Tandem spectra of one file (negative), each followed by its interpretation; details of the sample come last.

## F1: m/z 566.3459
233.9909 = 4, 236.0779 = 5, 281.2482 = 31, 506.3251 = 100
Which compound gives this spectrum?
Precursor loses C2H4O2 to 506.3251. Assigned ions: 506.3251 C25H49NO7P-, 281.2482 C18H33O2-. Probably LPC 18:1, C26H52NO7P, as [M+HCOO]-. (p = 0.81). tR 2.9 min. Collision energy 21.5.

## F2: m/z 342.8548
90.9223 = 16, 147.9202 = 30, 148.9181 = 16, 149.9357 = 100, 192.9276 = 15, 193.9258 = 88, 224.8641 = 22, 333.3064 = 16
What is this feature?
Reads as inorganic or metal-containing ion. (p = 0.80). tR 2.9 min. Collision energy 21.5.

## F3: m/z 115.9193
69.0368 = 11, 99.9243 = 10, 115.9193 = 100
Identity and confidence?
Reads as inorganic or metal-containing ion. A better scan would help confirm this. (p = 0.78). tR 2.9 min. Collision energy 21.5.

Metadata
Organism or sample type: Solanum lycopersicum
Acquired on: Thermo Q Exactive Plus Orbitrap
Study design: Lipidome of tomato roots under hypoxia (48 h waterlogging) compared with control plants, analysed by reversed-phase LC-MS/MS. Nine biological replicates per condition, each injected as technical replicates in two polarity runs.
This injection: extract: isopropanol/chloroform/methanol lipid extraction; strain: Moneymaker; treatment: hypoxia (48 h waterlogging); method: C30 reversed phase, negative mode; material: roots
Dataset: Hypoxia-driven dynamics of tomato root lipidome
